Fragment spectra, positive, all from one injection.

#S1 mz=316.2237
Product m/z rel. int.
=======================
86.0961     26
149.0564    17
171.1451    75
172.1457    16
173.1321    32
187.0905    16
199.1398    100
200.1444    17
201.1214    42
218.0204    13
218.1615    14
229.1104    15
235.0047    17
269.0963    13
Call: Tentative composition C15H30N3O4+. This scan alone may not settle the call. Some main peaks are unassigned, so the spectrum may be mixed. tR 2.0 min.

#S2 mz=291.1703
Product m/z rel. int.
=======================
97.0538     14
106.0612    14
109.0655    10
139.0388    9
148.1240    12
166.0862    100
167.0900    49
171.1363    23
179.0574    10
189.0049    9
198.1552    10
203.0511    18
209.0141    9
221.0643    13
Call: Likely formula C16H22N2O3 ([M+H]+, ion C16H23N2O3+). tR 2.9 min.

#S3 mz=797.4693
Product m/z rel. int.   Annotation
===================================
141.0186    47          C6H5O4+
147.1178    16
149.1289    16
159.0296    34
161.1302    15
163.0593    26          C6H11O5+
203.1800    27          C15H23+
219.1765    15
357.2765    19          C24H37O2+
423.3620    98          C30H47O+
424.3622    23
441.3737    100         C30H49O2+
442.3756    29
599.3961    28
Call: Tentatively Soyasaponin III, CC1(C)CC(O)C2(C)CCC3(C)C(=CCC4C5(C)CCC(OC6OC(C(=O)O)C(O)C(O)C6OC6OC(CO)C(O)C(O)C6O)C(C)(CO)C5CCC43C)C2C1 or a related isomer (C42H68O14, [M+H]+). Likely class: Prenol lipids. tR 3.6 min.
Ranked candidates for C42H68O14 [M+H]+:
Soyasaponin III, CC1(C)CC(O)C2(C)CCC3(C)C(=CCC4C5(C)CCC(OC6OC(C(=O)O)C(O)C(O)C6OC6OC(CO)C(O)C(O)C6O)C(C)(CO)C5CCC43C)C2C1 0.65
CC1(C)CC2C3=CCC4C5(C)CCC(OC6OC(C(=O)O)C(O)C(O)C6OC6OC(CO)C(O)C(O)C6O)C(C)(CO)C5CCC4(C)C3(C)CCC2(C)CC1O 0.07
not listed 0.28

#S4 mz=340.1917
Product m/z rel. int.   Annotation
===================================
83.0828     5
86.0935     6
112.0751    20          C6H10NO+
131.0485    6           C9H7O+
138.0903    5           C8H12NO+
161.0592    9           C10H9O2+
162.0636    6
163.1376    3
164.1082    7
179.1293    20          C11H17NO+•
243.1070    4
255.0964    4
301.1221    3
340.1906    100         C21H26NO3+ (precursor)
Call: Tentative composition C21H26NO3+. This scan alone may not settle the call. tR 4.8 min.

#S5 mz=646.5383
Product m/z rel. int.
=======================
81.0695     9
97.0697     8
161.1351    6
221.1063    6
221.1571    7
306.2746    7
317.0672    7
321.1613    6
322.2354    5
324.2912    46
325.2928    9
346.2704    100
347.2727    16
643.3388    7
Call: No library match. Formula: undetermined. Fragments with one fitting formula: 81.0695 C6H9+. tR 5.5 min.

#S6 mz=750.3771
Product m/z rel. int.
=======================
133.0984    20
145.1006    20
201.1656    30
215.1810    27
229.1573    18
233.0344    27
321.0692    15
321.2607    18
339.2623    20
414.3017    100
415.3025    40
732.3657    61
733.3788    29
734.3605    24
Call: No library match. Formula: undetermined. Precursor loses H2O to 732.3657. Fragments with one fitting formula: 145.1006 C11H13+. tR 6.5 min.

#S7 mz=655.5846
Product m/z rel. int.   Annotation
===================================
336.2755    4
337.1075    5
337.2672    10
339.2897    100         C21H39O3+
340.2900    20
Call: A weak lead: MG O-16:0, C19H40O3, [2M+Na]+. This ion alone may not settle the call. tR 6.8 min.

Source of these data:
Organism or sample type: Homo sapiens
Acquired on: maXis
Material: feces
Clinical group: liver cirrhosis
Extract: methanol-water (1:1)
Method: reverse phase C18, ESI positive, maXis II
Dataset: twin study
Keywords: fecal, NAFLD, twins
